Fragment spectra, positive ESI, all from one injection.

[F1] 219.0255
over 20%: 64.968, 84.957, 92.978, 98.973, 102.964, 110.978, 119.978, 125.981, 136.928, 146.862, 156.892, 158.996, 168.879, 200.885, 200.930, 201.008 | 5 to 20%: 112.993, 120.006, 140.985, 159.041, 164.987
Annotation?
Reads as inorganic or metal-containing ion. A better scan would help confirm this. RT 71 s.

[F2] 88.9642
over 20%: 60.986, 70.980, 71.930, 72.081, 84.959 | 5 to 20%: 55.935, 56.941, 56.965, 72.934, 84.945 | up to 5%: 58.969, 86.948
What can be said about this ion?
Reads as inorganic or metal-containing ion. RT 62 s.

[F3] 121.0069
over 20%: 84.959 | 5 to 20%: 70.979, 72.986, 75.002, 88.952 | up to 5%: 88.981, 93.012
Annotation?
Reads as inorganic or metal-containing ion. RT 4 s.

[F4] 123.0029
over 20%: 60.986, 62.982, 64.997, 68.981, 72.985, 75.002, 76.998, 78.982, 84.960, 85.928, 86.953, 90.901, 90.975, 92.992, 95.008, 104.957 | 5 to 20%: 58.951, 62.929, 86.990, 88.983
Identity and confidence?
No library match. No confident formula. Mass differences fit CO to 95.008, CH2O to 92.992, CH2O2 to 76.998, C2H4O2 to 62.982. RT 11 s.

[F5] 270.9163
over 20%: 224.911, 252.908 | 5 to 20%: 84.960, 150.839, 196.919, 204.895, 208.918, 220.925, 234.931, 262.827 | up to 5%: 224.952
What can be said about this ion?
Reads as inorganic or metal-containing ion. RT 14 s.

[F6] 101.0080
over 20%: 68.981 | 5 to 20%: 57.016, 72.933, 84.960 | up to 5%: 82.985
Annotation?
Reads as inorganic or metal-containing ion. RT 66 s.

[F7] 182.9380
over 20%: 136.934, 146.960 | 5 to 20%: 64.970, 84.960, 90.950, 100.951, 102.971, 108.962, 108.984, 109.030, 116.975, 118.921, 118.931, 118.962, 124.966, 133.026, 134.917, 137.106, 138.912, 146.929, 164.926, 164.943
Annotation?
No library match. No confident formula. Mass differences fit H2O to 164.926, HCl to 146.960, CH2O2 + H2O to 118.921, H3PO4 to 84.960. RT 57 s.

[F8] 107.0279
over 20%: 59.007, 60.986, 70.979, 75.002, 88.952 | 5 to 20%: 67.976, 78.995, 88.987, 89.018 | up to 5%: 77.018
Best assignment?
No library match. No confident formula. Mass differences fit H2O to 89.018, C2H4 to 78.995, CH4O to 75.002, C2H6O to 60.986. RT 36 s.

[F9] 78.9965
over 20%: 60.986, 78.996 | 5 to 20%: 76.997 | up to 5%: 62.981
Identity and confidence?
Reads as inorganic or metal-containing ion. A better scan would help confirm this. RT 46 s.

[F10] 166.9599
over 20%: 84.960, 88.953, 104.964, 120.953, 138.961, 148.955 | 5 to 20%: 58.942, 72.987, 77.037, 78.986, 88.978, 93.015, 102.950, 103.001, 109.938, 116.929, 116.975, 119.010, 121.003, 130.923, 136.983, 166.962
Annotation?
Reads as inorganic or metal-containing ion. RT 24 s.

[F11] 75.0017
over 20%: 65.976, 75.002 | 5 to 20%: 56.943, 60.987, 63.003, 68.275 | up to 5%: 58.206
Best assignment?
Reads as inorganic or metal-containing ion. A better scan would help confirm this. RT 38 s.

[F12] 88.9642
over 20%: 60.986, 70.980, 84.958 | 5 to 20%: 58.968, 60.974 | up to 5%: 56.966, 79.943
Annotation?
Reads as inorganic or metal-containing ion. RT 21 s.

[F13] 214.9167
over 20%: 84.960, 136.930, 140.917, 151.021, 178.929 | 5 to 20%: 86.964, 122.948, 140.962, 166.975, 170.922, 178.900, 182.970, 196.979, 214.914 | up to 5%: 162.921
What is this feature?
Reads as inorganic or metal-containing ion. RT 7 s.

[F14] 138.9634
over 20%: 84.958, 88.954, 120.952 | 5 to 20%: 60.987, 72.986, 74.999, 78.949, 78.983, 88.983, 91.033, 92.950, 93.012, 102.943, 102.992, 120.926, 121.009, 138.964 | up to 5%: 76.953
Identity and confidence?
Reads as inorganic or metal-containing ion. RT 55 s.

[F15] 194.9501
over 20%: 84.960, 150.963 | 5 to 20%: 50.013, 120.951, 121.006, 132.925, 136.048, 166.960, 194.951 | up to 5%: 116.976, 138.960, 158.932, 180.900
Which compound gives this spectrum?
Reads as inorganic or metal-containing ion. RT 15 s.

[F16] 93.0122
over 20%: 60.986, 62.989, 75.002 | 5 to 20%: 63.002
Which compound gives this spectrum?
Ion CH5N2OS+, likely [M+H]+ of CH4N2OS; structure open. RT 4 s.
Candidates for CH4N2OS [M+H]+, with the chance of each: hydroxythiourea, NC(=S)NO, p=11% | diazenyl-methyl-oxidosulfanium, C[S+]([O-])N=N, p=7% | hydroxy (1E)-N-aminomethanimidothioate, NN=CSO, p=4% | hydroxy carbamimidothioate, N=C(N)SO, p=3% | methoxysulfanyldiazene, COSN=N, p=3% | other, p=72%

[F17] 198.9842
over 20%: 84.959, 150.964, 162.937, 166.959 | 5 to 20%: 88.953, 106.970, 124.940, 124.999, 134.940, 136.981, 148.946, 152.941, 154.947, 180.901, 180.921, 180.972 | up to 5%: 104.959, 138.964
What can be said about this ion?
Reads as inorganic or metal-containing ion. RT 45 s.

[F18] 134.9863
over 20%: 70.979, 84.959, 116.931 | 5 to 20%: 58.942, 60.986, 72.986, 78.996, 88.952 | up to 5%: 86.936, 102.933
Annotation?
Reads as inorganic or metal-containing ion. RT 62 s.

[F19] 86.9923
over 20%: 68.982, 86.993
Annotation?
Reads as inorganic or metal-containing ion. RT 4 s.

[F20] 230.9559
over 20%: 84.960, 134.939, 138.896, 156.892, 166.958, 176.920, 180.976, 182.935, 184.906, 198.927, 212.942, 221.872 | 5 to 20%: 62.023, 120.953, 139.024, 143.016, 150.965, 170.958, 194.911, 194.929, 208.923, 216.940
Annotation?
Reads as inorganic or metal-containing ion. A better scan would help confirm this. RT 54 s.

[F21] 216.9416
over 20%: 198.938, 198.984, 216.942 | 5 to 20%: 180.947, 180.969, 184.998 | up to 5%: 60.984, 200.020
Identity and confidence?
Reads as inorganic or metal-containing ion. RT 16 s.

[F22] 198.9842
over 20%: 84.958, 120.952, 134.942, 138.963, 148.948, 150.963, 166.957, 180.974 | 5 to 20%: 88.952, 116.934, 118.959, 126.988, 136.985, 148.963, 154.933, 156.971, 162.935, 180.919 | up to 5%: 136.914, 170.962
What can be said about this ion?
Reads as inorganic or metal-containing ion. RT 14 s.

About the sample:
MS platform: 6545 Q-TOF LC/MS
Run type: blank
Title: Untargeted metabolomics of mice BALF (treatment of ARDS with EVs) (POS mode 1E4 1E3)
